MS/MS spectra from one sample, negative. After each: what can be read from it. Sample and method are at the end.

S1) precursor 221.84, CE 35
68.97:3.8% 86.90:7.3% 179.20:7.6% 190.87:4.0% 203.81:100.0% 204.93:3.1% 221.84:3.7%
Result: Reads as inorganic or metal-containing ion. Estimated probability 0.65. Retention time: 64.4 min.

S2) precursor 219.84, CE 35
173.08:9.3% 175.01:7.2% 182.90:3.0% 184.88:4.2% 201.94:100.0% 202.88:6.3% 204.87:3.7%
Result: Reads as inorganic or metal-containing ion. Estimated probability 0.65. The spectrum may be mixed. Retention time: 64.7 min.

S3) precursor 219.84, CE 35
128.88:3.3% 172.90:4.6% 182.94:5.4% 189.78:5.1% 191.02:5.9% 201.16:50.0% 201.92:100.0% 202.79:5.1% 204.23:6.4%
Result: Reads as inorganic or metal-containing ion. Estimated probability 0.65. Retention time: 64.8 min.

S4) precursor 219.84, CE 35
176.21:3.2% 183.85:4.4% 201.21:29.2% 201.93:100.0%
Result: Reads as inorganic or metal-containing ion. Estimated probability 0.65. Retention time: 63.7 min.

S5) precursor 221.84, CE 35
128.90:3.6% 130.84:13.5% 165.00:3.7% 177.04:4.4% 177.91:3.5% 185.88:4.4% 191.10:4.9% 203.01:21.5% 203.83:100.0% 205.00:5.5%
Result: Reads as inorganic or metal-containing ion. Estimated probability 0.65. Retention time: 62.2 min.

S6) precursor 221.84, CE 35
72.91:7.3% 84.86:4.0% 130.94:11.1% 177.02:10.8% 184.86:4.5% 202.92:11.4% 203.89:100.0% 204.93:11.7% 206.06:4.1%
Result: Reads as inorganic or metal-containing ion. Estimated probability 0.65. Retention time: 64.3 min.

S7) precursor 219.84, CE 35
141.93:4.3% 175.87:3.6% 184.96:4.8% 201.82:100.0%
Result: Reads as inorganic or metal-containing ion. Estimated probability 0.65. Retention time: 64.2 min.

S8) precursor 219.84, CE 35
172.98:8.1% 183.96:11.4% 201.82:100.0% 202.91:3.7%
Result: Reads as inorganic or metal-containing ion. Estimated probability 0.65. The spectrum may be mixed. Retention time: 63.8 min.

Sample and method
Listed for the study as a whole: food metagenome, blank sample
MS platform: LTQ-FT (Thermo Fisher Scientific)
This injection: food: Liquid milk; organism: food metagenome
Title: Untargeted metabolome analysis of foods using LC-MS (1)
Accession: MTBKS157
